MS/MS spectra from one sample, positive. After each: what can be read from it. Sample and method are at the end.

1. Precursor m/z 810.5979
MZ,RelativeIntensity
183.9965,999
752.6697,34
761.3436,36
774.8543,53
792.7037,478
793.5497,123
Ion formula probably C46H85NO8P+. A better scan would help confirm this. Retention 20.8 min.

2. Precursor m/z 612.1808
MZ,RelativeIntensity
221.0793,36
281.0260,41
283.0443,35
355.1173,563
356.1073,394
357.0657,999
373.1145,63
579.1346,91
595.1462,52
Reads as siloxane background ion. A better scan would help confirm this. Retention 20.8 min.

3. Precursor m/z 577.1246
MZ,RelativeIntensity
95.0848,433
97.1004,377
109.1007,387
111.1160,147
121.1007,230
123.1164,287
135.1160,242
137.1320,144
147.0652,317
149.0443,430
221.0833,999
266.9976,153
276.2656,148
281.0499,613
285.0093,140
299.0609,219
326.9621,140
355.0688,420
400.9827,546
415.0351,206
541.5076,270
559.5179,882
Fragments with one fitting formula: 137.1320 C10H17+, 135.1160 C10H15+, 123.1164 C9H15+, 121.1007 C9H13+, 111.1160 C8H15+, 109.1007 C8H13+, 97.1004 C7H13+, 95.0848 C7H11+. No formula scored well. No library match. Retention 20.9 min.

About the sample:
Source given for the study: soil microbial community
Mass spectrometer: LTQ Orbitrap Velos Pro
Preparation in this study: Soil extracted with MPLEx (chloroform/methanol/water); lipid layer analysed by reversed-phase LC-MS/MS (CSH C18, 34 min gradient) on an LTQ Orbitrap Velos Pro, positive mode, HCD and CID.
This injection: time: 20 min after wet-up; method: LC-MS/MS positive mode, reversed-phase lipidomics; material: arid grassland soil; treatment: rewetting with water to 19% gravimetric water
Data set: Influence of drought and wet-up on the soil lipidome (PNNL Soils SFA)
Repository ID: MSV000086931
